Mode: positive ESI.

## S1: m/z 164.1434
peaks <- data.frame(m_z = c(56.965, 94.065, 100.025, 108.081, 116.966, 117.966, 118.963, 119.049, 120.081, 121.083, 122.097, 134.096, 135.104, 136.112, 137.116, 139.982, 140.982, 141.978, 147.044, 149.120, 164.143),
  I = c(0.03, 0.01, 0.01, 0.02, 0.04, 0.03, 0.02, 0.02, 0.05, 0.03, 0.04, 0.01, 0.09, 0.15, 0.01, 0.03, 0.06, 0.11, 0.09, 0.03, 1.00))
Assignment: Best ion formula, uncertain: C11H18N+. This spectrum alone may not be enough to confirm it. Retention 155 s.

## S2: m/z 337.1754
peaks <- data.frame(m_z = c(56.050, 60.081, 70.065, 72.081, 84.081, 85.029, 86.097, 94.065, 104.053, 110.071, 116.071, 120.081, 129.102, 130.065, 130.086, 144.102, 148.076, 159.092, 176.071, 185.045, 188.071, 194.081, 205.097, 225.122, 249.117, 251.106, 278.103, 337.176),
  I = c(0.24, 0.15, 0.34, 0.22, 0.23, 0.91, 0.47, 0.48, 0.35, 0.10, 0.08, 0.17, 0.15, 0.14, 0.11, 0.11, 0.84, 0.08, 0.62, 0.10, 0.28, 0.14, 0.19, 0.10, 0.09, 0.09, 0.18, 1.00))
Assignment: Best ion formula, uncertain: C17H25N2O5+. Confidence 0.52. Retention 156 s.
Peaks:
- 337.176: C17H25N2O5+ (precursor)
- 278.103: C14H16NO5+ (loss of C3H9N)
- 205.097: C11H13N2O2+
- 194.081: C10H12NO3+
- 188.071: C11H10NO2+
- 185.045: C8H9O5+
- 176.071: C10H10NO2+
- 159.092: C10H11N2+
- 148.076: C9H10NO+
- 144.102: C7H14NO2+
- 130.086: C6H12NO2+
- 130.065: C9H8N+
- 129.102: C6H13N2O+
- 120.081: C8H10N+
- 116.071: C5H10NO2+
- 94.065: C6H8N+
- 86.097: C5H12N+
- 85.029: C4H5O2+
- 84.081: C5H10N+
- 72.081: C4H10N+
- 70.065: C4H8N+
- 60.081: C3H10N+
- 56.050: C3H6N+

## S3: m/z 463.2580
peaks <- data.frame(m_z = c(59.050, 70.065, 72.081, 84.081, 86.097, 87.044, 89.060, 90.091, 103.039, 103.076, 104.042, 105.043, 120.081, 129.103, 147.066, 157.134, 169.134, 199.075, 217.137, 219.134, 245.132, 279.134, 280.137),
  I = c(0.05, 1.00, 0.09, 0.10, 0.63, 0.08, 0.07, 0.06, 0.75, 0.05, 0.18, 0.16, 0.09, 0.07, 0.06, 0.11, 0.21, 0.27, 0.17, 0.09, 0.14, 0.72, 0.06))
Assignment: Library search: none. Candidate ion formulas, none certain: C28H35N2O4+ 0.09. Low-mass fragments fit 169.134 C9H17N2O+, 157.134 C8H17N2O+, 129.103 C6H13N2O+, 120.081 C8H10N+, 103.076 C5H11O2+, 103.039 C4H7O3+, 90.091 C4H12NO+, 89.060 C4H9O2+, 87.044 C4H7O2+, 86.097 C5H12N+, 84.081 C5H10N+, 72.081 C4H10N+, 70.065 C4H8N+, 59.050 C3H7O+. Retention 159 s.

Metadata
Source: Homo sapiens
Acquired on: Q Exactive
Preparation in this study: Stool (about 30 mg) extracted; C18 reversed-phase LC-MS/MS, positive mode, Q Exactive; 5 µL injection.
Run details: method: C18 reversed-phase, positive mode, Q Exactive; clinical group: inflammatory bowel disease; material: feces
Dataset: SEED - Hyperbaric
